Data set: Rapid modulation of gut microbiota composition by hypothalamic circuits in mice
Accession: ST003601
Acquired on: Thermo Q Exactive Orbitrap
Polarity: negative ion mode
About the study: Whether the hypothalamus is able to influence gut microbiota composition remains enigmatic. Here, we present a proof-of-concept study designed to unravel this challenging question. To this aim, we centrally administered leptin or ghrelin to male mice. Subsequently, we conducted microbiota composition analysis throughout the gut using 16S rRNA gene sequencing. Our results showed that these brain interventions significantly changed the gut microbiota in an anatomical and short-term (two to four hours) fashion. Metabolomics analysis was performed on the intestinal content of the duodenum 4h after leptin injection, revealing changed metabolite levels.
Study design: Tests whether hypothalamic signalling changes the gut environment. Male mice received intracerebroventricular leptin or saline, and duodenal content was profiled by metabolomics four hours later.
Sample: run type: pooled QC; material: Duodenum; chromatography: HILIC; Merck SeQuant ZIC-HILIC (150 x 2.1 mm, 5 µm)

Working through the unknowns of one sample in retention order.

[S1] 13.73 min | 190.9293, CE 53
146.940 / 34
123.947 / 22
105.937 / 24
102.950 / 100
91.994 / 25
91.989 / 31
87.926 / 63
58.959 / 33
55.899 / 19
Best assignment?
Reads as inorganic or metal-containing ion.

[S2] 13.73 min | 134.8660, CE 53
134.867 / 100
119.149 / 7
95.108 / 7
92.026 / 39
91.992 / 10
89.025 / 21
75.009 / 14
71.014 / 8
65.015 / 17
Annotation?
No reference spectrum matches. No confident formula. The spectrum may be mixed.

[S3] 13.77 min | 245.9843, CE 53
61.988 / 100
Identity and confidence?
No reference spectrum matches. Formula candidates: C4H9NO7PS- 0.27.

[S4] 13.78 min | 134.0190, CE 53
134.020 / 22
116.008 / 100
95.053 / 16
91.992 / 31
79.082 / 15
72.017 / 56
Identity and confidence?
Tentative composition C5HN4O-. The selected precursor is its M+1 isotope peak.

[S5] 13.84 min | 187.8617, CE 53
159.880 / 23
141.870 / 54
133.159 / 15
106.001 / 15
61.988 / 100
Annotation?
Reads as inorganic or metal-containing ion.

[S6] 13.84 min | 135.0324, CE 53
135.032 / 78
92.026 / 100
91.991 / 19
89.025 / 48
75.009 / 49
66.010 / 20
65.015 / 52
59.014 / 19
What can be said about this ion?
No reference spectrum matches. No confident formula. Losses from the precursor: HNCO to 92.026. The spectrum may be mixed.

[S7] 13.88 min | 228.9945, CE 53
182.990 / 7 "C3HF6O2-"
112.987 / 27
68.996 / 100 "CF3-"
What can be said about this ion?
Tentative composition C4H3F6O4-.

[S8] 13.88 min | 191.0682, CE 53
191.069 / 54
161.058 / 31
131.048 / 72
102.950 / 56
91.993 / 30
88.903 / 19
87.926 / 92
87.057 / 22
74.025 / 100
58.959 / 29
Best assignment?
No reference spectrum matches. No confident formula. Losses from the precursor: CH2O to 161.058, C2H4O2 to 131.048. Low-mass fragments fit 74.025 C2H4NO2-.

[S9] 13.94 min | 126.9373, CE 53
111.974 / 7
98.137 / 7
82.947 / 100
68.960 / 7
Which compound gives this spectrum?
Reads as inorganic or metal-containing ion.

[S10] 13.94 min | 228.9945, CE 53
183.993 / 10
125.112 / 7
115.073 / 6
113.991 / 15
112.987 / 17
107.867 / 7
69.999 / 38
68.996 / 100 "CF3-"
Identity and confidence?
Ion formula C4H3F6O4-; adduct and structure open. A better scan would help confirm this.

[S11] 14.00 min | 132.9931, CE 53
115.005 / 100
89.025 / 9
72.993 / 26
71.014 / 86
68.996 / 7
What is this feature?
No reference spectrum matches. No confident formula. Low-mass fragments fit 71.014 C3H3O2-. The spectrum may be mixed.

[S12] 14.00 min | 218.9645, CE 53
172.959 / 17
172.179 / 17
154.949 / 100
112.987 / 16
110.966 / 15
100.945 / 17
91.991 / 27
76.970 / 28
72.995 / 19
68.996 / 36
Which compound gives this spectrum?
Tentative composition C3H7O7S2-. A better scan would help confirm this. Much of the strong signal is not assigned to this ion.

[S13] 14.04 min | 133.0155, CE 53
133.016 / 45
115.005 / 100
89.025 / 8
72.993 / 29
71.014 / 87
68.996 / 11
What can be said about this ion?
Tentative composition C5HN4O-. A better scan would help confirm this.

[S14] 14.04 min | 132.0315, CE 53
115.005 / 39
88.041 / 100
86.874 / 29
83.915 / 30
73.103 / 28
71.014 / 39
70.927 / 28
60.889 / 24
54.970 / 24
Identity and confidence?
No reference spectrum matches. No confident formula. Losses from the precursor: NH3 to 115.005, CO2 to 88.041. Low-mass fragments fit 71.014 C3H3O2-.

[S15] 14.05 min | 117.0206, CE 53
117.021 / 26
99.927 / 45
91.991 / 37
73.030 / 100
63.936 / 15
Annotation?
Tentative composition C5HN4-. This ion alone may not settle the call.

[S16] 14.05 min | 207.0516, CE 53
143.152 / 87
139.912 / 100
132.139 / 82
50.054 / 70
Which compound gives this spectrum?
Tentative composition C7H11O7-. A better scan would help confirm this. Much of the strong signal is not assigned to this ion.
